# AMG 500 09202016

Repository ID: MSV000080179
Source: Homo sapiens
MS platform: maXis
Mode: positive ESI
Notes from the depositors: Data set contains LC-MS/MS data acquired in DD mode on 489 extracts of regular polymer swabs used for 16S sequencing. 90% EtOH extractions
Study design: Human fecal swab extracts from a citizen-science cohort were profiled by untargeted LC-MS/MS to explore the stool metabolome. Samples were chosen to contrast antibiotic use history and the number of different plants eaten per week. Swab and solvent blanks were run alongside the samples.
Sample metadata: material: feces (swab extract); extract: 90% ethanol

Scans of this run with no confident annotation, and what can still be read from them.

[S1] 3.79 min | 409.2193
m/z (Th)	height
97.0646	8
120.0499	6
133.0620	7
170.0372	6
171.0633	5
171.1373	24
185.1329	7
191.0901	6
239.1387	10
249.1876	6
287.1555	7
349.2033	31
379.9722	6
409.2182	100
Ion formula probably C20H34NaO7+.

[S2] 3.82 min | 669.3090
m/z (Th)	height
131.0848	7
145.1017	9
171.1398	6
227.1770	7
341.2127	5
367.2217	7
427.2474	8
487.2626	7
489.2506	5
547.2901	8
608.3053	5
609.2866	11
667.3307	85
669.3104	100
Ion formula probably C31H50NaO14+. This scan alone may not settle the call.

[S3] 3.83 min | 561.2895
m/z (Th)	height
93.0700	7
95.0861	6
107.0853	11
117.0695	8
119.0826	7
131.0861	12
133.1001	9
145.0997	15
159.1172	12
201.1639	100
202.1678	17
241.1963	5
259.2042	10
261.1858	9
Ion formula probably C27H45O12+. Another ion of the same compound would help confirm this. Estimated probability 0.58.
Fragment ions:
- 93.0700: C7H9+
- 95.0861: C7H11+
- 107.0853: C8H11+
- 117.0695: C9H9+
- 131.0861: C10H11+
- 133.1001: C10H13+
- 159.1172: C12H15+
- 201.1639: C15H21+
- 241.1963: C18H25+
- 259.2042: C18H27O+
- 261.1858: C17H25O2+

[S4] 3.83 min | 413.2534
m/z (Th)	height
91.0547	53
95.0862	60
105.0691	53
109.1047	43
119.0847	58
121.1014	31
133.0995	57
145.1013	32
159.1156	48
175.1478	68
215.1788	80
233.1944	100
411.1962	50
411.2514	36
Ion formula probably C22H37O7+. This scan alone may not settle the call.

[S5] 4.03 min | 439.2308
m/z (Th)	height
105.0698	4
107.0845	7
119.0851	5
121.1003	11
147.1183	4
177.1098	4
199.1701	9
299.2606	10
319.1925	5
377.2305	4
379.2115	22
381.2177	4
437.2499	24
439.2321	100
Ion formula probably C21H36NaO8+. This scan alone may not settle the call.

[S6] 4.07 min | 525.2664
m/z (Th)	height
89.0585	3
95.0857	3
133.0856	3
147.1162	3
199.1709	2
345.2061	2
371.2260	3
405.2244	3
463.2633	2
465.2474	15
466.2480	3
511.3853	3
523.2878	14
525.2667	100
Ion formula probably C25H42NaO10+. This scan alone may not settle the call. Estimated probability 0.62.
Fragment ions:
- 89.0585: C4H9O2+
- 95.0857: C7H11+
- 133.0856: C6H13O3+
- 147.1162: C11H15+
- 371.2260: C16H35O9+
- 463.2633: C24H40NaO7+
- 525.2667: precursor

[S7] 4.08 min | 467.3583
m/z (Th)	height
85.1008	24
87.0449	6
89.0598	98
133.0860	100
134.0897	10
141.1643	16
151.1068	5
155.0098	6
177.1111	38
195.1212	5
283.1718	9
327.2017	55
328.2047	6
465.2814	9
C24H51O8+; most likely C24H50O8 as [M+H]+. No structure assigned. Class: Organooxygen compounds. Estimated probability 0.97.
Fragment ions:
- 85.1008: C6H13+
- 87.0449: C4H7O2+
- 89.0598: C4H9O2+
- 133.0860: C6H13O3+
- 141.1643: C10H21+
- 177.1111: C8H17O4+
- 195.1212: C8H19O5+
- 327.2017: C14H31O8+
Chance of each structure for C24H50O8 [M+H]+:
- CCCCCCCCCCOCCOCCOCCOCCOCCOCCOCCO 0.16
- something else 0.84

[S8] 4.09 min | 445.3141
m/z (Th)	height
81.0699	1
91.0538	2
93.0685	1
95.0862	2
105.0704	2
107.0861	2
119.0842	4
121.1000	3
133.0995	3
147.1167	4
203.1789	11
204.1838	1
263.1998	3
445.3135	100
Tentatively CCCCCCCCCCOCCOCCOCCOCCOCCOCCO or a related isomer (C22H46O7, [M+Na]+). Another ion of the same compound would help confirm this. Estimated probability 0.58.
Fragment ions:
- 81.0699: C6H9+
- 91.0538: C7H7+
- 95.0862: C7H11+
- 105.0704: C8H9+
- 107.0861: C8H11+
- 121.1000: C9H13+
- 147.1167: C11H15+
- 203.1789: C15H23+
- 445.3135: precursor

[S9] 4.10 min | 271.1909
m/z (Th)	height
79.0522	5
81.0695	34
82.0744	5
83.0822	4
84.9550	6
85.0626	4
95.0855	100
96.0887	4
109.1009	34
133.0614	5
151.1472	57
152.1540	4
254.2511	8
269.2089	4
Ion formula probably C15H27O4+. This scan alone may not settle the call. Estimated probability 0.88.
Fragment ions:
- 81.0695: C6H9+
- 95.0855: C7H11+
- 109.1009: C8H13+
- 151.1472: C11H19+

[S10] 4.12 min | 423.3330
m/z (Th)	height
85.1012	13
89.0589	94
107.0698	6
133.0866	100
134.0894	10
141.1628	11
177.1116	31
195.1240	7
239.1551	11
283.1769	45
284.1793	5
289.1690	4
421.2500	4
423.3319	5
Tentatively CCCCCCCCCCOCCOCCOCCOCCOCCOCCO or a related isomer (C22H46O7, [M+H]+). Estimated probability 0.61.
Fragment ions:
- 85.1012: C6H13+
- 89.0589: C4H9O2+
- 107.0698: C4H11O3+
- 133.0866: C6H13O3+
- 141.1628: C10H21+
- 177.1116: C8H17O4+
- 423.3319: precursor
Chance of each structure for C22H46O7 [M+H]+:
- CCCCCCCCCCOCCOCCOCCOCCOCCOCCO 0.61
- CCCCCC(CCC)COCCOCCOCCOCCOCCOCCO 0.05
- something else 0.34

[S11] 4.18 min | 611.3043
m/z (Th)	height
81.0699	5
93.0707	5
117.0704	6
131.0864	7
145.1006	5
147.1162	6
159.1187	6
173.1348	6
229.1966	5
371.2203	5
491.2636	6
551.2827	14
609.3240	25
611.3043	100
Losses from the precursor: C2H4O2 to 551.2827. Fragments with one fitting formula: 147.1162 C11H15+, 145.1006 C11H13+, 117.0704 C9H9+, 93.0707 C7H9+, 81.0699 C6H9+.

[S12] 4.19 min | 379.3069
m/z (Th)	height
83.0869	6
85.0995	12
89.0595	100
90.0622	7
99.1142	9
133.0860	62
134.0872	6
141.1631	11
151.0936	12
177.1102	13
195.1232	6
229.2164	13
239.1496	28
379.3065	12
C20H43O6+; most likely C20H42O6 as [M+H]+. No structure assigned. Class: Organooxygen compounds. Estimated probability 0.95.
Fragment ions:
- 89.0595: C4H9O2+
- 133.0860: C6H13O3+
- 141.1631: C10H21+
- 195.1232: C8H19O5+
- 229.2164: C14H29O2+
- 239.1496: C10H23O6+
- 379.3065: precursor
Chance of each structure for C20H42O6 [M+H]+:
- 2-[2-[2-[2-(2-decoxyethoxy)ethoxy]ethoxy]ethoxy]ethanol, CCCCCCCCCCOCCOCCOCCOCCOCCO 0.30
- CCCCCCCCC(C)OCCOCCOCCOCCOCCO 0.17
- CCCCCCC(C)CCOCCOCCOCCOCCOCCO 0.04
- something else 0.49

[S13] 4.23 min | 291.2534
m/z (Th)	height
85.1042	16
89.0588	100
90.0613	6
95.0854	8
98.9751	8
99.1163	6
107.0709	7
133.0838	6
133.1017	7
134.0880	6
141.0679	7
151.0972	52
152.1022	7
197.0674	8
C16H35O4+; most likely C16H34O4 as [M+H]+. No structure assigned. This scan alone may not settle the call. Estimated probability 0.91.
Fragment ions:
- 95.0854: C7H11+
- 99.1163: C7H15+
- 107.0709: C4H11O3+
- 133.1017: C10H13+
- 151.0972: C6H15O4+
Chance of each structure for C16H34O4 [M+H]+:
- 2-[2-(2-decoxyethoxy)ethoxy]ethanol, CCCCCCCCCCOCCOCCOCCO 0.44
- 2-[2-(2-decan-2-yloxyethoxy)ethoxy]ethanol, CCCCCCCCC(C)OCCOCCOCCO 0.13
- 2-[2-(2-decan-3-yloxyethoxy)ethoxy]ethanol, CCCCCCCC(CC)OCCOCCOCCO 0.04
- something else 0.39

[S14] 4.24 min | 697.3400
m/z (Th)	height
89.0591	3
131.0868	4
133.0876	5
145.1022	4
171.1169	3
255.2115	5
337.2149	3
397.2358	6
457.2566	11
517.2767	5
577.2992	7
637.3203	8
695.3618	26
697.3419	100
Losses from the precursor: C2H4O2 to 637.3203, C6H12O6 to 517.2767. Fragments with one fitting formula: 171.1169 C13H15+, 89.0591 C4H9O2+.

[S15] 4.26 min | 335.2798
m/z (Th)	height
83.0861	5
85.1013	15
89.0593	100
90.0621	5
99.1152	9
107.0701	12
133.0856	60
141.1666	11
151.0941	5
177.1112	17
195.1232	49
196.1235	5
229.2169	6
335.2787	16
Tentatively 2-[2-[2-(2-decoxyethoxy)ethoxy]ethoxy]ethanol, CCCCCCCCCCOCCOCCOCCOCCO or a related isomer (C18H38O5, [M+H]+). Estimated probability 0.55.
Fragment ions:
- 83.0861: C6H11+
- 85.1013: C6H13+
- 107.0701: C4H11O3+
- 195.1232: C8H19O5+
- 229.2169: C14H29O2+
- 335.2787: precursor
Chance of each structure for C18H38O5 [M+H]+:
- 2-[2-[2-(2-decoxyethoxy)ethoxy]ethoxy]ethanol, CCCCCCCCCCOCCOCCOCCOCCO 0.55
- 2-[2-[2-[2-(3-methylnonoxy)ethoxy]ethoxy]ethoxy]ethanol, CCCCCCC(C)CCOCCOCCOCCOCCO 0.06
- 2-[2-[2-[2-(2-methylnonoxy)ethoxy]ethoxy]ethoxy]ethanol, CCCCCCCC(C)COCCOCCOCCOCCO 0.03
- something else 0.36

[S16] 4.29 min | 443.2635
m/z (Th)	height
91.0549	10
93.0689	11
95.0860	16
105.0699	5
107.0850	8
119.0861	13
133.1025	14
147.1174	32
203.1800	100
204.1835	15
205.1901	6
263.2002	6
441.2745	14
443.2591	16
Ion formula probably C23H39O8+. Estimated probability 0.56.
Fragment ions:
- 91.0549: C7H7+
- 93.0689: C7H9+
- 95.0860: C7H11+
- 105.0699: C8H9+
- 107.0850: C8H11+
- 119.0861: C9H11+
- 147.1174: C11H15+
- 203.1800: C15H23+
- 263.2002: C17H27O2+
- 443.2591: precursor
Chance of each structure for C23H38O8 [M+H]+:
- Cochliobolin E, CC(=O)OCC1C2C(COC3OC(CO)C(O)C(O)C3O)=C(C)C1(C)CCC2C(C)C 0.11
- something else 0.89

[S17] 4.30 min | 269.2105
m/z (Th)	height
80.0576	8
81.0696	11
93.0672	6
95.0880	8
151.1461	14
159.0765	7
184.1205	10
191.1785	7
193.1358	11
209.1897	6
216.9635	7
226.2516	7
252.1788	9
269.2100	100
Composition C16H29O3+; not identified further.

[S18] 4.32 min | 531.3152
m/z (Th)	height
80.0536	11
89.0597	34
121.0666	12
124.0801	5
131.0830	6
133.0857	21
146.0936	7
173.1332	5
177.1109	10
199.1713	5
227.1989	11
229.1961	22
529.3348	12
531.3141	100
Ion formula probably C27H47O10+. Estimated probability 0.57.
Fragment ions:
- 89.0597: C4H9O2+
- 133.0857: C6H13O3+
- 173.1332: C13H17+
- 177.1109: C8H17O4+
- 227.1989: C14H27O2+
- 229.1961: C17H25+
- 531.3141: precursor
Chance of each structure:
- peloruside A, CCC(C=C(C)C1CC(OC)CC(O)C(C)(C)C2(O)OC(CC(OC)C(O)C(=O)O1)CC(OC)C2O)CO as [M+H-H2O]+ 0.30
- CC(=O)CCOCCOCCOCCOCCOCCOCCOCCOCCOc1ccc(C)cc1 as [M+H]+ 0.04
- something else 0.66

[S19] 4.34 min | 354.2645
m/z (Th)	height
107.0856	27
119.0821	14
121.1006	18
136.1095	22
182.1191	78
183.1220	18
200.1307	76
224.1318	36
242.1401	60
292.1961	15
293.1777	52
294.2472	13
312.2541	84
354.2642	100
C20H36NO4+; most likely C20H35NO4 as [M+H]+. No structure assigned.

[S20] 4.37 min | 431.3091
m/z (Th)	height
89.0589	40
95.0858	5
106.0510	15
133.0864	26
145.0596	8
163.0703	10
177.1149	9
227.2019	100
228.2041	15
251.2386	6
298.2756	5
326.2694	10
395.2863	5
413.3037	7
Ion formula probably C22H43N2O6+. This scan alone may not settle the call.

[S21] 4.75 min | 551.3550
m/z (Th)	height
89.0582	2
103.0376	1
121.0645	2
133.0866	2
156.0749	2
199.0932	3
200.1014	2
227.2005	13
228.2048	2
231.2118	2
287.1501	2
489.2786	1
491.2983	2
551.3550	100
Fragments with one fitting formula: 133.0866 C6H13O3+.

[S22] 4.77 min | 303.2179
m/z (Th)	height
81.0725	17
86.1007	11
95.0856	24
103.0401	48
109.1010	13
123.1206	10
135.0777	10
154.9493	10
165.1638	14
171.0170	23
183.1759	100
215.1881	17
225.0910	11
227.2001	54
Composition C16H31O5+; not identified further. This scan alone may not settle the call.

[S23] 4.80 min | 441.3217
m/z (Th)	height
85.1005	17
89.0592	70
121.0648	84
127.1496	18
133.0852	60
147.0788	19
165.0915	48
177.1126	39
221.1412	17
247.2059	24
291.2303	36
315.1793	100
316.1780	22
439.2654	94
Tentatively CCCCCCC(C)(C)c1ccc(OCCOCCOCCOCCOCCO)cc1 or a related isomer (C25H44O6, [M+H]+). Estimated probability 0.50.
Fragment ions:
- 85.1005: C6H13+
- 121.0648: C8H9O+
- 165.0915: C10H13O2+
- 247.2059: C17H27O+
- 291.2303: C19H31O2+
- 315.1793: C16H27O6+
Chance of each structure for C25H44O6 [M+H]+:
- CCCCCCC(C)(C)c1ccc(OCCOCCOCCOCCOCCO)cc1 0.21
- CCCCCCCCCc1ccc(OCCOCCOCCOCCOCCO)cc1 0.12
- something else 0.67

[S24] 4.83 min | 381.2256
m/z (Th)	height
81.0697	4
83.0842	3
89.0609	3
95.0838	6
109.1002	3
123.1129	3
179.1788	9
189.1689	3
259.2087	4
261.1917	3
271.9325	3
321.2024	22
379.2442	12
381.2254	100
Ion formula probably C19H34NaO6+. This scan alone may not settle the call. Estimated probability 0.79.
Fragment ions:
- 81.0697: C6H9+
- 109.1002: C8H13+
- 179.1788: C13H23+
- 321.2024: C17H30NaO4+
- 381.2254: precursor

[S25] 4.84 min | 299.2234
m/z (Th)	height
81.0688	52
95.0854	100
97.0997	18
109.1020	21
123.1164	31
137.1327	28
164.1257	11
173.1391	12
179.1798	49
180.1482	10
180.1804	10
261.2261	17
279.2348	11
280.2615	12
Ion formula probably C17H31O4+. This scan alone may not settle the call. Estimated probability 0.80.
Fragment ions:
- 81.0688: C6H9+
- 95.0854: C7H11+
- 109.1020: C8H13+
- 123.1164: C9H15+
- 137.1327: C10H17+
- 179.1798: C13H23+

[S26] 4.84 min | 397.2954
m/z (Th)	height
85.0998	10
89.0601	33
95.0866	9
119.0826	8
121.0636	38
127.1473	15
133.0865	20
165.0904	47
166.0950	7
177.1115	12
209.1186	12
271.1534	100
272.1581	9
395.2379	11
Tentatively nonoxynol 4, CCCCCCCCCc1ccc(OCCOCCOCCOCCO)cc1 or a related isomer (C23H40O5, [M+H]+). Estimated probability 0.51.
Fragment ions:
- 121.0636: C8H9O+
- 127.1473: C9H19+
- 165.0904: C10H13O2+
- 271.1534: C14H23O5+
Chance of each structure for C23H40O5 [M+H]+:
- CCCCCCC(C)(C)c1ccc(OCCOCCOCCOCCO)cc1 0.25
- nonoxynol 4, CCCCCCCCCc1ccc(OCCOCCOCCOCCO)cc1 0.19
- something else 0.56

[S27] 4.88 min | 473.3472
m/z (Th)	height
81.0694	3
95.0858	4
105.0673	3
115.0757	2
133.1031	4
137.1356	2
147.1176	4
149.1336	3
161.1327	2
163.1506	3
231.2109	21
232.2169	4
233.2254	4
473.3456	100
Ion formula probably C24H50NaO7+. This scan alone may not settle the call. Estimated probability 0.65.
Fragment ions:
- 81.0694: C6H9+
- 95.0858: C7H11+
- 115.0757: C6H11O2+
- 147.1176: C11H15+
- 161.1327: C12H17+
- 231.2109: C17H27+
- 233.2254: C17H29+
- 473.3456: precursor
Chance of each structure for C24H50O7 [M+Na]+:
- Hexaethylene glycol monododecyl ether, CCCCCCCCCCCCOCCOCCOCCOCCOCCOCCO 0.25
- something else 0.75

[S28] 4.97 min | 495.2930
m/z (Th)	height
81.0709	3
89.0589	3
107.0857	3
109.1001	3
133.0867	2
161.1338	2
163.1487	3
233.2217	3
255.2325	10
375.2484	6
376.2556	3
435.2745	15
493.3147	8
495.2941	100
Ion formula probably C25H44NaO8+. Estimated probability 0.57.
Fragment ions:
- 89.0589: C4H9O2+
- 107.0857: C8H11+
- 109.1001: C8H13+
- 133.0867: C6H13O3+
- 163.1487: C12H19+
- 255.2325: C16H31O2+
- 375.2484: C21H36NaO4+
- 435.2745: C25H39O6+
- 495.2941: precursor

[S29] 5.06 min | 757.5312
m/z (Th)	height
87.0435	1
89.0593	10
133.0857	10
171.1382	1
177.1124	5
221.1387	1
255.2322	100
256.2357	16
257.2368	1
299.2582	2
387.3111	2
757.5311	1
Likely CCCCCCCCCCCCCC(=O)OCCOCCOCCOCCOCCOCCOCCOCCOCCOCCOCCOCCO or a close isomer (C38H76O14, [M+H]+). Estimated probability 0.73.
Fragment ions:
- 89.0593: C4H9O2+
- 133.0857: C6H13O3+
- 177.1124: C8H17O4+
- 255.2322: C16H31O2+
- 757.5311: precursor
Chance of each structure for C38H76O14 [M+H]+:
- CCCCCCCCCCCCCC(=O)OCCOCCOCCOCCOCCOCCOCCOCCOCCOCCOCCOCCO 0.73
- something else 0.27
